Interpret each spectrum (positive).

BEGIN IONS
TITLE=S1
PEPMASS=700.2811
137.0597 100 C8H9O2+
175.0752 89 C11H11O2+
312.8378 48
666.2781 55
END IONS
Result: Likely Pinoresinol diglucoside, COc1cc(C2OCC3C(c4ccc(OC5OC(CO)C(O)C(O)C5O)c(OC)c4)OCC23)ccc1OC1OC(CO)C(O)C(O)C1O or a close isomer (C32H42O16, [M+NH4]+). Class: Lignan glycosides. Confidence 0.81.
Ranked candidates for C32H42O16 [M+NH4]+: Pinoresinol diglucoside, COc1cc(C2OCC3C(c4ccc(OC5OC(CO)C(O)C(O)C5O)c(OC)c4)OCC23)ccc1OC1OC(CO)C(O)C(O)C1O, p=37%; other, p=63%

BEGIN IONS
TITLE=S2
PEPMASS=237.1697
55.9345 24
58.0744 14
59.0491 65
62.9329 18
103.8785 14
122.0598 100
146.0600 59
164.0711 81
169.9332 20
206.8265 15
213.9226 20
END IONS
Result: Small ions: 122.0598 C7H8NO+, 59.0491 C3H7O+.

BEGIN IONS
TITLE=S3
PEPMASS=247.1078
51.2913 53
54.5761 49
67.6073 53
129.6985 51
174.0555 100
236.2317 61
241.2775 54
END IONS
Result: Ion C13H15N2O3+, likely [M+H]+ of C13H14N2O3; structure open. Some main peaks are unassigned, so the spectrum may be mixed.

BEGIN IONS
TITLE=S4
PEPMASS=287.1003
71.0737 40
77.0193 32
214.0477 100 C10H9NNaO3+ (loss of C3H7NO)
287.0987 35 C13H16N2NaO4+ precursor
END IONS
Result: Best ion formula, uncertain: C13H16N2NaO4+. Confidence 0.52.

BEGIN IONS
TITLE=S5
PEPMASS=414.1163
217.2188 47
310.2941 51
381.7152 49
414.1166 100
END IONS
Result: The ion is C19H21NNaO8+. Another ion of the same compound would help confirm this. Some main peaks are unassigned, so the spectrum may be mixed.

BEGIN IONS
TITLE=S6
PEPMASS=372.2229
73.0284 100 C3H5O2+
89.0594 60 C4H9O2+
251.0364 29
326.0624 30
END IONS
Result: Tentatively O=C(O)CCOCCOCCOCCOCCOCCOCCO (C15H30O9, [M+NH4]+). Confidence 0.69.
Ranked candidates for C15H30O9 [M+NH4]+: O=C(O)CCOCCOCCOCCOCCOCCOCCO, p=69%; other, p=31%

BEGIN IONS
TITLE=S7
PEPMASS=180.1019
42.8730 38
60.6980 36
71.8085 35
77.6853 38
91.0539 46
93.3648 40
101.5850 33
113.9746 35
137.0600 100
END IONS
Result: The ion is C10H14NO2+. May be an in-source fragment. Some main peaks are unassigned, so the spectrum may be mixed.

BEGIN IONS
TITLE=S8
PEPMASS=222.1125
91.0542 24 C7H7+
115.0541 16 C9H7+
117.0698 68 C9H9+
119.0491 10 C8H7O+
137.0597 58 C8H9O2+ (loss of C4H7NO)
145.0648 65 C10H9O+ (loss of C2H7NO2)
151.0752 5 C9H11O2+ (loss of C3H5NO)
163.0753 47 C10H11O2+ (loss of C2H5NO)
178.0497 3
180.1020 100 C10H14NO2+ (loss of C2H2O)
222.1125 42 C12H16NO3+ precursor
END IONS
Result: Ion C12H16NO3+, likely [M+H]+ of C12H15NO3; structure open. Class: Tetrahydroisoquinolines. Confidence 0.85.
Ranked candidates for C12H15NO3 [M+H]+: CC(=O)N1CCc2cc(O)c(O)cc2C1C (in silico), p=14%; CC(=O)Oc1cc2c(cc1O)C(C)NCC2, p=6%; other, p=80%

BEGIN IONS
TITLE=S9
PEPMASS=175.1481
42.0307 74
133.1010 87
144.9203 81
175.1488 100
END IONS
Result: Best ion formula, uncertain: C13H19+.

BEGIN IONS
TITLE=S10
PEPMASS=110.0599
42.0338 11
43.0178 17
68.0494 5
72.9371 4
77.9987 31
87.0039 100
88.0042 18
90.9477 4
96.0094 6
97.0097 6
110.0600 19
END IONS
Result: Best ion formula, uncertain: C6H8NO+. The call may need more than this one scan. Some main peaks are unassigned, so the spectrum may be mixed.

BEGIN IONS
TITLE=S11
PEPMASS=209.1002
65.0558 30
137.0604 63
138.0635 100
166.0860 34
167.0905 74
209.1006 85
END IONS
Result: The ion is C11H14NO3+. The selected precursor is its M+1 isotope peak.

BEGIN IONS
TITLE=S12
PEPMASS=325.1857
53.9493 11
57.6405 10
58.8828 11
76.5478 13
87.0439 100 C4H7O2+
89.9307 10
93.6405 13
156.5383 11
END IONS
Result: Ion C14H29O8+, likely [M+H]+ of C14H28O8; structure open. Confidence 0.80.
Ranked candidates for C14H28O8 [M+H]+: formylmethyl hexaethylene glycol, O=CCOCCOCCOCCOCCOCCOCCO, p=38%; other, p=62%

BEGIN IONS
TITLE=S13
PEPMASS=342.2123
87.0440 100 C4H7O2+
89.0597 6 C4H9O2+
END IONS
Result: Best ion formula, uncertain: C14H32NO8+. Confidence 0.89.

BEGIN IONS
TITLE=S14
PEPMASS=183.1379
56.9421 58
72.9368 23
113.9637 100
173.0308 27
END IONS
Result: Best ion formula, uncertain: C11H19O2+. Some main peaks are unassigned, so the spectrum may be mixed.

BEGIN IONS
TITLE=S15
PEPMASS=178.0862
88.8731 33
132.0812 60 C9H10N+ (loss of CH2O2)
138.9923 44
160.0759 100 C10H10NO+ (loss of H2O)
END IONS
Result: Ion C10H12NO2+, likely [M+H]+ of C10H11NO2; structure open. Confidence 0.89.
